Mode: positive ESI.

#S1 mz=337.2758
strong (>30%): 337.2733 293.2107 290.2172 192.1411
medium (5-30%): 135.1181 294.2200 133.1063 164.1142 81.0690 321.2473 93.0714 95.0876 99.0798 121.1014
Tentative composition C21H37O3+. A better scan would help confirm this. It comes off at 542 s.

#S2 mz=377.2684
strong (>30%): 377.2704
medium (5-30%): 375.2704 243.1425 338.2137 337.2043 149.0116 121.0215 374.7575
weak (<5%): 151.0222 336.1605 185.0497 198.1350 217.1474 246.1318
Tentative composition C23H37O4+. A better scan would help confirm this. It comes off at 542 s.

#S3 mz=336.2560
strong (>30%): 336.2540 [precursor] 192.1400 [C12H18NO+ loss of C8H16O2] 293.2126 [C18H29O3+ loss of C2H5N]
medium (5-30%): 290.2131 [C18H28NO2+ loss of C2H6O] 164.1098 [C10H14NO+ loss of C10H20O2] 217.1500 275.2081 291.2043 262.2195 [C17H28NO+ loss of C3H6O2] 81.0688 [C6H9+] 321.2413 199.1356 [C11H19O3+ loss of C9H15N] 193.1373 107.0858 [C8H11+]
Ion C20H34NO3+, likely [M+H]+ of C20H33NO3; structure open. A better scan would help confirm this. (p = 0.84). It comes off at 543 s.

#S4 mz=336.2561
strong (>30%): 336.2575 [precursor] 293.2130 [C18H29O3+ loss of C2H5N] 164.1084 [C10H14NO+ loss of C10H20O2]
medium (5-30%): 290.2136 [C18H28NO2+ loss of C2H6O] 192.1432 93.0703 [C7H9+] 291.2159 107.0891 263.2014 [C17H27O2+ loss of C3H7NO]
weak (<5%): 81.0695 [C6H9+] 97.1005 [C7H13+] 193.1447 263.2258 99.0810 [C6H11O+]
Tentative composition C20H34NO3+. (p = 0.68). It comes off at 544 s.

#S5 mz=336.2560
strong (>30%): 336.2570 [precursor] 192.1414 [C12H18NO+ loss of C8H16O2] 293.2153 [C18H29O3+ loss of C2H5N] 290.2133 [C18H28NO2+ loss of C2H6O] 99.0818 [C6H11O+]
medium (5-30%): 153.0914 [C9H13O2+ loss of C11H21NO] 164.1085 [C10H14NO+ loss of C10H20O2] 93.0694 [C7H9+] 95.0853 [C7H11+] 262.2174 [C17H28NO+ loss of C3H6O2] 291.1962 [C18H27O3+ loss of C2H7N] 137.0613 [C8H9O2+ loss of C12H25NO] 125.0968 [C8H13O+] 150.1290 [C10H16N+ loss of C10H18O3]
Ion C20H34NO3+, likely [M+H]+ of C20H33NO3; structure open. A better scan would help confirm this. (p = 0.83). It comes off at 546 s.

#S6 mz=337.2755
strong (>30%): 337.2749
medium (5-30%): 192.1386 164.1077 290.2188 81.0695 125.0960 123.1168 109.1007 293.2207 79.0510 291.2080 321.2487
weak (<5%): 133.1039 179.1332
Composition C21H37O3+; not identified further. A better scan would help confirm this. It comes off at 548 s.

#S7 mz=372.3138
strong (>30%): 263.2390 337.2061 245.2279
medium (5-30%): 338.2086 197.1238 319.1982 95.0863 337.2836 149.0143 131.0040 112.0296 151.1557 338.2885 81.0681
Composition C21H42NO4+; not identified further. A better scan would help confirm this. Much of the strong signal is not assigned to this ion. It comes off at 550 s.

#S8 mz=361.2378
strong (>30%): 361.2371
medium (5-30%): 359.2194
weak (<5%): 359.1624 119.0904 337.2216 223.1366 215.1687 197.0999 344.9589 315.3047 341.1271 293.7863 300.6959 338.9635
Tentative composition C20H34NaO4+. A better scan would help confirm this. It comes off at 551 s.

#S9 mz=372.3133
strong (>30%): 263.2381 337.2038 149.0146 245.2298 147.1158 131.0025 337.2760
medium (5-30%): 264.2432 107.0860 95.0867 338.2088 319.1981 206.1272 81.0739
Tentative composition C21H42NO4+. It comes off at 551 s.

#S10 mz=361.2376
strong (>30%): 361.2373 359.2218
Tentative composition C20H34NaO4+. A better scan would help confirm this. It comes off at 552 s.

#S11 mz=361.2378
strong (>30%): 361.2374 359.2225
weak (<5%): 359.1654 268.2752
Tentative composition C20H34NaO4+. A better scan would help confirm this. It comes off at 553 s.

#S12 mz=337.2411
strong (>30%): 193.1233 [C12H17O2+ loss of C8H16O2] 291.2009 165.0938 [C10H13O2+ loss of C10H20O2] 337.2425 [precursor]
medium (5-30%): 292.2031 199.1338 [C11H19O3+ loss of C9H14O] 293.1990 263.1988 194.1265 217.1414 107.0574 153.0937 [C9H13O2+ loss of C11H20O2] 179.1112 125.0980 [C8H13O+]
Tentative composition C20H33O4+. A better scan would help confirm this. (p = 0.83). It comes off at 554 s.

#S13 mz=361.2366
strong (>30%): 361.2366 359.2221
Tentative composition C20H34NaO4+. A better scan would help confirm this. It comes off at 554 s.

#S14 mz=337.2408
strong (>30%): 291.1984 [C18H27O3+ loss of C2H6O] 165.0921 [C10H13O2+ loss of C10H20O2] 193.1259
medium (5-30%): 337.2380 [precursor] 217.1462 [C11H21O4+ loss of C9H12] 166.0937 125.0953 [C8H13O+] 245.1931 [C17H25O+ loss of C3H8O3] 273.1910 133.1014 [C10H13+] 321.2421 292.1945 292.2217 153.0911 [C9H13O2+ loss of C11H20O2]
Tentative composition C20H33O4+. A better scan would help confirm this. (p = 0.84). It comes off at 554 s.

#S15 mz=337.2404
strong (>30%): 291.1982 [C18H27O3+ loss of C2H6O] 193.1271 165.0922 [C10H13O2+ loss of C10H20O2]
medium (5-30%): 337.2359 [precursor] 292.2035 153.0931 [C9H13O2+ loss of C11H20O2] 245.1919 [C17H25O+ loss of C3H8O3] 95.0830 263.2019 [C17H27O2+ loss of C3H6O2] 151.0815 296.1776 135.0835 137.0984 [C9H13O+] 125.0978 [C8H13O+]
Tentative composition C20H33O4+. A better scan would help confirm this. (p = 0.84). It comes off at 556 s.

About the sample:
Sample origin: Mus musculus
Instrument: maXis
Study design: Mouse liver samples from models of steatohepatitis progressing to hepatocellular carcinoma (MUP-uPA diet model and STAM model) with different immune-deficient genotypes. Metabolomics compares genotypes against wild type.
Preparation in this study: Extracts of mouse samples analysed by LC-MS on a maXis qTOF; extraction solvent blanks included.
Model: MUP-uPA
Genotype: Cd8a knockout
Project: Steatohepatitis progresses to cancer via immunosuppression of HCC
